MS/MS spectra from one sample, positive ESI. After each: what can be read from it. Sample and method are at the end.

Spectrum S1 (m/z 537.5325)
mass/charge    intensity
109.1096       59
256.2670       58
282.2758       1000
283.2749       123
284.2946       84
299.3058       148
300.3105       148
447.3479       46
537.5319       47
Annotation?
Best ion formula, uncertain: C34H69N2O2+. This scan alone may not settle the call. Some main peaks are unassigned, so the spectrum may be mixed. RT = 10.0 min

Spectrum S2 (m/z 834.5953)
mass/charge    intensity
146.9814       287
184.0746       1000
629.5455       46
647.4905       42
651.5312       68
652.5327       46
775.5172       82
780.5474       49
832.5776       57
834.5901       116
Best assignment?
Likely formula C48H84NO8P ([M+H]+, ion C48H85NO8P+). RT = 10.1 min

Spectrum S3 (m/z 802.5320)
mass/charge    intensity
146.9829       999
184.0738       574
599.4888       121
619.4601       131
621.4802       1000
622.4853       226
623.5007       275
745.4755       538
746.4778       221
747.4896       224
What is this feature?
Likely formula C46H78NO9P ([M+H-H2O]+, ion C46H77NO8P+). RT = 10.2 min

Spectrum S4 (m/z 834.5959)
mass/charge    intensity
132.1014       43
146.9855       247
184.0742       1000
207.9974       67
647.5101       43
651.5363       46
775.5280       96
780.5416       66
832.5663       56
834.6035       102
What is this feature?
Likely formula C48H84NO8P ([M+H]+, ion C48H85NO8P+). Class: Glycerophospholipids. RT = 10.2 min.
Assigned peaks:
  834.6035 C48H85NO8P+ (precursor)
  775.5280 C45H76O8P+
  146.9855 C4H4O4P+
  132.1014 C6H14NO2+

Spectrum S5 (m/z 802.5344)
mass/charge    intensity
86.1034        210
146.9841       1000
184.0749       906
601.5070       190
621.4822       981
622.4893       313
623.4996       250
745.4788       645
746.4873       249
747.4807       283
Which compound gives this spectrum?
Best ion formula, uncertain: C46H77NO8P+. RT = 10.2 min.
Assigned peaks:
  747.4807 C42H70NO8P+•
  745.4788 C43H70O8P+
  146.9841 C4H4O4P+

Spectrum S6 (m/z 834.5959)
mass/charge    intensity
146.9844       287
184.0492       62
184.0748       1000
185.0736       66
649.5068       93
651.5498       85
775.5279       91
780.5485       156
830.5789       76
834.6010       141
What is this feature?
Likely formula C48H84NO8P ([M+H]+, ion C48H85NO8P+). RT = 10.2 min.
Assigned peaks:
  834.6010 C48H85NO8P+ (precursor)
  780.5485 C48H77O6P+•
  775.5279 C45H76O8P+
  146.9844 C4H4O4P+

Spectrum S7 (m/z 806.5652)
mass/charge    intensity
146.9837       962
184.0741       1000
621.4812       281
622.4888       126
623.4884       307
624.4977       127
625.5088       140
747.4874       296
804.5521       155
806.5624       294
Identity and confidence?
Likely formula C46H80NO8P ([M+H]+, ion C46H81NO8P+). RT = 10.7 min.
Assigned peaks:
  806.5624 C46H81NO8P+ (precursor)
  146.9837 C4H4O4P+

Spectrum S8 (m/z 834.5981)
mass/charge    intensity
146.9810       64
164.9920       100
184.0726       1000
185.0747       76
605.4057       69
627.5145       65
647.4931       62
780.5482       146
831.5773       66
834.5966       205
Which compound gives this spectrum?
Likely formula C48H84NO8P ([M+H]+, ion C48H85NO8P+). Class: Glycerophospholipids. RT = 10.7 min.
Assigned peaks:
  834.5966 C48H85NO8P+ (precursor)
  780.5482 C48H77O6P+•
  627.5145 C37H72O5P+

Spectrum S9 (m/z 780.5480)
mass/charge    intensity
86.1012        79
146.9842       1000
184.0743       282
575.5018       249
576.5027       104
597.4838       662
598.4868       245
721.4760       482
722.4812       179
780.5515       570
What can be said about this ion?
Likely formula C42H80NO8P ([M+Na]+, ion C42H80NNaO8P+). RT = 10.8 min.
Assigned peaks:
  780.5515 C42H80NNaO8P+ (precursor)
  721.4760 C39H71NaO8P+
  146.9842 C4H4O4P+

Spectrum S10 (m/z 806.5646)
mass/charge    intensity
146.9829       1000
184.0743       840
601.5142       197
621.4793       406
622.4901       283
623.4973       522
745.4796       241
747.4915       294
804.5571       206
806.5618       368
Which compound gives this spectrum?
Best ion formula, uncertain: C44H82NNaO8P+. Class: Glycerophospholipids. This scan alone may not settle the call. RT = 11.2 min.
Assigned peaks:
  747.4915 C41H73NaO8P+
  146.9829 C2H5NaO4P+

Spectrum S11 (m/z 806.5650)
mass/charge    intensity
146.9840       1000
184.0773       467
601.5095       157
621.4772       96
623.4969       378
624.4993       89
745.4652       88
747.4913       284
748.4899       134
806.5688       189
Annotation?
Best ion formula, uncertain: C44H82NNaO8P+. Class: Glycerophospholipids. This scan alone may not settle the call. RT = 11.7 min.
Assigned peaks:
  806.5688 C44H82NNaO8P+ (precursor)
  748.4899 C40H72NNaO8P+
  747.4913 C41H73NaO8P+
  146.9840 C4H4O4P+

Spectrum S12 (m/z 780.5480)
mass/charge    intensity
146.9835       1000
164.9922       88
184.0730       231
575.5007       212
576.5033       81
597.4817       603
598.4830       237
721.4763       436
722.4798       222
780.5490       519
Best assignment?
Likely formula C42H80NO8P ([M+Na]+, ion C42H80NNaO8P+). RT = 11.8 min.
Assigned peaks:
  780.5490 C42H80NNaO8P+ (precursor)
  722.4798 C38H70NNaO8P+
  721.4763 C39H71NaO8P+
  164.9922 C2H7NaO5P+
  146.9835 C4H4O4P+

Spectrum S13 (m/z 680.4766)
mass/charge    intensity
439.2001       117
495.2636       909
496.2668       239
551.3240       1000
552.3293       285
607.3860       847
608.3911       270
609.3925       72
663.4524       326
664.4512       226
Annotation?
Best ion formula, uncertain: C42H67NO4P+. RT = 12.0 min

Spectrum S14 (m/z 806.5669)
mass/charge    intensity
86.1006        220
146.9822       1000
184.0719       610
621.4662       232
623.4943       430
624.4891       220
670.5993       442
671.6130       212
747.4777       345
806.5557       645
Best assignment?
Best ion formula, uncertain: C46H81NO8P+. RT = 12.8 min

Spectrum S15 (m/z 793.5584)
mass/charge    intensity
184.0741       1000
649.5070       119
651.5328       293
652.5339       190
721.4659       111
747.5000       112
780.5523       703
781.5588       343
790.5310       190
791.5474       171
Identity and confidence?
Best ion formula, uncertain: C45H79NO8P+. What was isolated is the M+1 isotope of that ion. RT = 13.2 min

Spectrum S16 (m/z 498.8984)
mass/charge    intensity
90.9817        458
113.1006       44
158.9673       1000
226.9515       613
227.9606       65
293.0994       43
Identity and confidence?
Probably not a sample metabolite as such: salt cluster ion, C7H3O10F6Na6+. RT = 13.3 min

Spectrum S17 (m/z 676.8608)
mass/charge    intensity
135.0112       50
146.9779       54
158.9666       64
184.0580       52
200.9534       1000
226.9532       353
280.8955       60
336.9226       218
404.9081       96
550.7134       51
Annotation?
Likely inorganic or metal-containing ion. RT = 13.4 min

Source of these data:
Organism: Mus musculus
Mass spectrometer: maXis 4G
Preparation in this study: Samples extracted with methanol-water (7:3) with sulfadimethoxine internal standard; reverse phase C18 LC-MS on a maXis qTOF, positive electrospray.
Material: esophagus
Extract: methanol-water (7:3)
Treatment: PLT bile acid gavage
Title: Bile acids gavage experiment
